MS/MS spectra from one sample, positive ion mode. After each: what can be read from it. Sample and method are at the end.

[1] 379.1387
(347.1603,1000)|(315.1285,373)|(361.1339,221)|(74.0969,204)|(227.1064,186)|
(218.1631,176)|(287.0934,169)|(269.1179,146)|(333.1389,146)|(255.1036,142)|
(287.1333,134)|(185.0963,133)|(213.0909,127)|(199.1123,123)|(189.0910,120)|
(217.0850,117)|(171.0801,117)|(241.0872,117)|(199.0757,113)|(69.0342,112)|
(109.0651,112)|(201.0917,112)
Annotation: Ion C19H23O8+, likely [M+H]+ of C19H22O8; structure open. RT = 3.1 min

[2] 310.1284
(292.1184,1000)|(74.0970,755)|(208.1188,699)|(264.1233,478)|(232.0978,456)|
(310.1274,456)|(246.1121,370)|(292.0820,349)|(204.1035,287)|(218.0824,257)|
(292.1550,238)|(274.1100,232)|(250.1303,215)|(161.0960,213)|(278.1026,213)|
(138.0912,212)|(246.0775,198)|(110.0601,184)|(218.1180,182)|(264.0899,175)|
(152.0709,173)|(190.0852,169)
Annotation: Ion C15H20NO6+, likely [M+H]+ of C15H19NO6; structure open. (p = 0.82). RT = 3.0 min.
Annotated peaks: 310.1274: precursor | 292.1184: C15H18NO5+ loss of H2O | 278.1026: C14H16NO5+ loss of CH4O | 264.1233: C14H18NO4+ loss of CH2O2 | 246.0775: C13H12NO4+ loss of C2H8O2 | 232.0978: C13H14NO3+ loss of C2H6O3 | 218.1180: C13H16NO2+ loss of C2H4O4 | 218.0824: C12H12NO3+ loss of C3H8O3 | 161.0960: C11H13O+ loss of C4H7NO5 | 152.0709: C8H10NO2+ loss of C7H10O4 | 138.0912: C8H12NO+ loss of C7H8O5 | 110.0601: C6H8NO+ | 74.0970: C4H12N+

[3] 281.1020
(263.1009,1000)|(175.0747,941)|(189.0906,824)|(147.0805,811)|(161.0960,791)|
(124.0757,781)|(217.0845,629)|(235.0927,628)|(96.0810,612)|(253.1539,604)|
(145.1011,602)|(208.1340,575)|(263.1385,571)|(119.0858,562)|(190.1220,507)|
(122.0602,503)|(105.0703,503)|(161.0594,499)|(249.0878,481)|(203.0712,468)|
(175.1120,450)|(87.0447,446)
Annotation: Ion C14H17O6+, likely [M+H]+ of C14H16O6; structure open. A better scan would help confirm this. (p = 0.82). RT = 2.9 min.
Chance of each structure for C14H16O6 [M+H]+: CC12COC(=O)C1(O)C1CC3(CC(=O)O1)C2=CCC3O, p=0.11 | CC12OC3(C)C4C(=O)OC1C1(C)OC4(C)C3C(=O)OC21, p=0.05 | CC12OC3(C)C4OC(=O)C1C1(C)OC4(C)C3C(=O)OC21, p=0.05 | none of these, p=0.79
Annotated peaks: 203.0712: C12H11O3+ loss of C2H6O3 | 189.0906: C12H13O2+ loss of C2H4O4 | 175.1120: C12H15O+ loss of C2H2O5 | 161.0960: C11H13O+ loss of C3H4O5 | 161.0594: C10H9O2+ loss of C4H8O4 | 147.0805: C10H11O+ loss of C4H6O5 | 145.1011: C11H13+ loss of C3H4O6 | 119.0858: C9H11+ loss of C5H6O6 | 105.0703: C8H9+ loss of C6H8O6 | 87.0447: C4H7O2+ loss of C10H10O4

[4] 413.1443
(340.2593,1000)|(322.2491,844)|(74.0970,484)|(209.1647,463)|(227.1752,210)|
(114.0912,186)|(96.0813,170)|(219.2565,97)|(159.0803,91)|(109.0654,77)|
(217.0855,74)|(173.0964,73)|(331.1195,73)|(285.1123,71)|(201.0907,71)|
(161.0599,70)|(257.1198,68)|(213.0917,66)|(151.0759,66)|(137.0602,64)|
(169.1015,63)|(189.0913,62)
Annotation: Ion formula probably C19H25O10+. Some main peaks are unassigned, so the spectrum may be mixed. RT = 3.0 min

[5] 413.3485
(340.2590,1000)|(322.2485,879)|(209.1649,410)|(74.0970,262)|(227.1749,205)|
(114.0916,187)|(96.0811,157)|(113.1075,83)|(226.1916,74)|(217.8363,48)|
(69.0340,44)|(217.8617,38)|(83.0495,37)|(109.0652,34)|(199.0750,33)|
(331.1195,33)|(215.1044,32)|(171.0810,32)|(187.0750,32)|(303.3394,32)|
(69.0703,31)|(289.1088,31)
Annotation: Low-mass fragments fit 114.0916 C6H12NO+, 113.1075 C6H13N2+, 96.0811 C6H10N+, 74.0970 C4H12N+. RT = 3.0 min

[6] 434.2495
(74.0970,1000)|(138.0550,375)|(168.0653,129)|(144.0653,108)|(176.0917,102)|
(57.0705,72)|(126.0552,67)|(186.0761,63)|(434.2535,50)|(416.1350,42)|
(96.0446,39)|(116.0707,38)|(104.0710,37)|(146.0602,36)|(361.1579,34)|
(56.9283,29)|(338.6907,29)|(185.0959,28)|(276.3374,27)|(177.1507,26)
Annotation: Low-mass fragments fit 138.0550 C7H8NO2+, 126.0552 C6H8NO2+, 74.0970 C4H12N+, 57.0705 C4H9+. RT = 3.0 min

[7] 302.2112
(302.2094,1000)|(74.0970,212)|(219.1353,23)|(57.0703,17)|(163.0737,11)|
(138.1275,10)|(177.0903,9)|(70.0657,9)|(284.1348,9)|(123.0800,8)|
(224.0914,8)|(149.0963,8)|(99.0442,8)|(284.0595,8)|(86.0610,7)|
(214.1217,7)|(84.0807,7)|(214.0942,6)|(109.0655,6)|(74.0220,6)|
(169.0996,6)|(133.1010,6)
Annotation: Candidate ion formulas, none certain: C19H28NO2+, score 0.72. The first would be C19H27NO2 as [M+H]+. Under C19H28NO2+: fragment formulas: 138.1275 C9H16N+, 123.0800 C8H11O+, 74.0970 C4H12N+, 70.0657 C4H8N+, 57.0703 C4H9+. RT = 3.0 min

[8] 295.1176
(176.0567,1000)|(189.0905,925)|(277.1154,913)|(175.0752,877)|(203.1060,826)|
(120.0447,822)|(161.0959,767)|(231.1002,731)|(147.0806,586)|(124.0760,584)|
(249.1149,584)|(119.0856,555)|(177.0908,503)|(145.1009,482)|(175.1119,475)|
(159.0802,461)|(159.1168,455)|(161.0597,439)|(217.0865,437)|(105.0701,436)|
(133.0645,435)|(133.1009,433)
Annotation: Ion C15H19O6+, likely [M+H]+ of C15H18O6; structure open. (p = 0.96). RT = 2.9 min.
Annotated peaks: 217.0865: C13H13O3+ loss of C2H6O3 | 189.0905: C12H13O2+ loss of C3H6O4 | 177.0908: C11H13O2+ loss of C4H6O4 | 175.1119: C12H15O+ loss of C3H4O5 | 175.0752: C11H11O2+ loss of C4H8O4 | 161.0959: C11H13O+ loss of C4H6O5 | 161.0597: C10H9O2+ loss of C5H10O4 | 159.1168: C12H15+ loss of C3H4O6 | 159.0802: C11H11O+ loss of C4H8O5 | 147.0806: C10H11O+ loss of C5H8O5 | 145.1009: C11H13+ loss of C4H6O6 | 133.1009: C10H13+ loss of C5H6O6 | 133.0645: C9H9O+ loss of C6H10O5 | 119.0856: C9H11+ loss of C6H8O6 | 105.0701: C8H9+ loss of C7H10O6

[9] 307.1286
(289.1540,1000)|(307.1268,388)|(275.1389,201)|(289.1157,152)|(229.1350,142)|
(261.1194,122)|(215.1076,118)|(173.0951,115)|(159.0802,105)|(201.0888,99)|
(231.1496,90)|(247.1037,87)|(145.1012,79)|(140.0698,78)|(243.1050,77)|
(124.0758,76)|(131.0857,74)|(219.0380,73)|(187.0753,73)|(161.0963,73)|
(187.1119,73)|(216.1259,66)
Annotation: Ion formula probably C15H19N2O5+. The call may need more than this one scan. RT = 2.9 min

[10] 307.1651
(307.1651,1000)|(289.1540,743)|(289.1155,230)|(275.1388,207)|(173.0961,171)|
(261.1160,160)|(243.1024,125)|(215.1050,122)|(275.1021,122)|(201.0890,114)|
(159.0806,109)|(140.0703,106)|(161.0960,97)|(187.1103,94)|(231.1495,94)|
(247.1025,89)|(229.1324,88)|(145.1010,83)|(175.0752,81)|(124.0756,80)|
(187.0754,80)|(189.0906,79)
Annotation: The ion is C16H23N2O4+. A better scan would help confirm this. RT = 3.0 min

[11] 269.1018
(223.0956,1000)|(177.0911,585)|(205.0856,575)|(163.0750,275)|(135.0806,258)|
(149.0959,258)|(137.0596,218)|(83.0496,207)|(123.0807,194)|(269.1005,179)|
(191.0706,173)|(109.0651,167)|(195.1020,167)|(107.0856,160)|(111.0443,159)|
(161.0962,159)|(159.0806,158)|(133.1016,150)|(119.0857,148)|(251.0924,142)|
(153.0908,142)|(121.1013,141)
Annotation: Ion C13H17O6+, likely [M+H]+ of C13H16O6; structure open. (p = 0.86). RT = 3.0 min.
Annotated peaks: 269.1005: precursor | 251.0924: C13H15O5+ loss of H2O | 205.0856: C12H13O3+ loss of CH2O2 + H2O | 195.1020: C11H15O3+ loss of C2H2O3 | 191.0706: C11H11O3+ loss of C2H6O3 | 177.0911: C11H13O2+ loss of C2H4O4 | 163.0750: C10H11O2+ loss of C3H6O4 | 161.0962: C11H13O+ loss of C2H4O5 | 159.0806: C11H11O+ loss of C2H6O5 | 153.0908: C9H13O2+ loss of C4H4O4 | 149.0959: C10H13O+ loss of C3H4O5 | 137.0596: C8H9O2+ loss of C5H8O4 | 135.0806: C9H11O+ loss of C4H6O5 | 133.1016: C10H13+ loss of C3H4O6 | 123.0807: C8H11O+ loss of C5H6O5 | 121.1013: C9H13+ loss of C4H4O6 | 119.0857: C9H11+ loss of C4H6O6 | 111.0443: C6H7O2+ loss of C7H10O4 | 109.0651: C7H9O+ loss of C6H8O5 | 107.0856: C8H11+ loss of C5H6O6 | 83.0496: C5H7O+ loss of C8H10O5

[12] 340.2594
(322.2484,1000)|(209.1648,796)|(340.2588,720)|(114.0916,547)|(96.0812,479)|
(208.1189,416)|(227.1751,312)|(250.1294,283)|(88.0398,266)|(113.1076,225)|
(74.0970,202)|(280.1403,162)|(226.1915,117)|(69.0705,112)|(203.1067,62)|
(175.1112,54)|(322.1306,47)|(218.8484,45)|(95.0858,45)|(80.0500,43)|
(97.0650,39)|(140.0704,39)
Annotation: Ion C18H34N3O3+, likely [M+H]+ of C18H33N3O3; structure open. (p = 0.79). RT = 3.0 min.
Chance of each structure: O=C1CCCCCNC(=O)CCCCCNC(=O)CCCCCN1 as [M+H]+, p=0.19 | 6-[6-(6-aminohexanoylamino)hexanoylamino]hexanoic acid, NCCCCCC(=O)NCCCCCC(=O)NCCCCCC(=O)O as [M+H-H2O]+, p=0.12 | none of these, p=0.69
Annotated peaks: 340.2588: precursor | 227.1751: C12H23N2O2+ loss of C6H11NO | 226.1915: C12H24N3O+ loss of C6H10O2 | 209.1648: C12H21N2O+ loss of C6H13NO2 | 114.0916: C6H12NO+ | 113.1076: C6H13N2+ | 96.0812: C6H10N+ | 95.0858: C7H11+ | 88.0398: C3H6NO2+ | 80.0500: C5H6N+ | 74.0970: C4H12N+ | 69.0705: C5H9+

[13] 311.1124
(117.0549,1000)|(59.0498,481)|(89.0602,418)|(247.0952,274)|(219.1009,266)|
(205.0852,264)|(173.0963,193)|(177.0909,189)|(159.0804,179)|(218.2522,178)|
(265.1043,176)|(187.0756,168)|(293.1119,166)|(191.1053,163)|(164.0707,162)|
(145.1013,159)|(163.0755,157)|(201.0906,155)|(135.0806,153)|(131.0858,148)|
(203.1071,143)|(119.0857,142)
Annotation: Ion C15H19O7+, likely [M+H]+ of C15H18O7; structure open. (p = 0.81). RT = 3.0 min.
Annotated peaks: 203.1071: C13H15O2+ loss of C2H4O5 | 201.0906: C13H13O2+ loss of C2H6O5 | 187.0756: C12H11O2+ loss of C3H8O5 | 177.0909: C11H13O2+ loss of C4H6O5 | 173.0963: C12H13O+ loss of C3H6O6 | 163.0755: C10H11O2+ loss of C5H8O5 | 159.0804: C11H11O+ loss of C4H8O6 | 145.1013: C11H13+ loss of C4H6O7 | 135.0806: C9H11O+ loss of C6H8O6 | 131.0858: C10H11+ loss of C5H8O7 | 119.0857: C9H11+ loss of C6H8O7 | 117.0549: C5H9O3+ loss of C10H10O4 | 89.0602: C4H9O2+ | 59.0498: C3H7O+

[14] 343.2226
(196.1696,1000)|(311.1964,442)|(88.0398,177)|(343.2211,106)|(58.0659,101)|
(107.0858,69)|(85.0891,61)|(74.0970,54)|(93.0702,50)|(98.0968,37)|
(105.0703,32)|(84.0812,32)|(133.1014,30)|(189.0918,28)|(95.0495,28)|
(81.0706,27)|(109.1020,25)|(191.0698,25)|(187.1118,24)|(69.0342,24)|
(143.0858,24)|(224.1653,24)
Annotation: Losses from the precursor: CH4O to 311.1964. Candidate ion formulas, none certain: C17H31N2O5+, score 0.55. The first would be C17H30N2O5 as [M+H]+. Under C17H31N2O5+: peaks explained: 311.1964 C16H27N2O4+, 196.1696 C12H22NO+, 107.0858 C8H11+, 93.0702 C7H9+, 88.0398 C3H6NO2+, 74.0970 C4H12N+, 58.0659 C3H8N+. RT = 2.9 min

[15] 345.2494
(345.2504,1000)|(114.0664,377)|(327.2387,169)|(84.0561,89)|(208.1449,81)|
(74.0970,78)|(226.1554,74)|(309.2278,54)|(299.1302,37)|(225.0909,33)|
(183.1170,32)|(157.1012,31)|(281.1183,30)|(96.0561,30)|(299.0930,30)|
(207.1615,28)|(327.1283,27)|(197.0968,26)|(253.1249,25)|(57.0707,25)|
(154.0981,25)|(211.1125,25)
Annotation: Ion formula probably C16H33N4O4+. (p = 0.59). RT = 3.0 min.
Annotated peaks: 345.2504: precursor | 226.1554: C11H20N3O2+ loss of C5H13NO2 | 183.1170: C14H15+ loss of C2H18N4O4 | 157.1012: C12H13+ loss of C4H20N4O4 | 154.0981: C7H12N3O+ loss of C9H21NO3 | 114.0664: C4H8N3O+ | 96.0561: C4H6N3+ | 84.0561: C3H6N3+ | 74.0970: C4H12N+ | 57.0707: C4H9+

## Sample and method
Source given for the study: environmental samples
MS platform: Q Exactive HF
Preparation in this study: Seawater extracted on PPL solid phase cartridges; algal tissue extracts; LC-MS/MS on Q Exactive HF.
Run details: extract: PPL solid phase extraction; water position: Benthos; setting: kelp forest site 2; material: seawater dissolved organic matter
Study: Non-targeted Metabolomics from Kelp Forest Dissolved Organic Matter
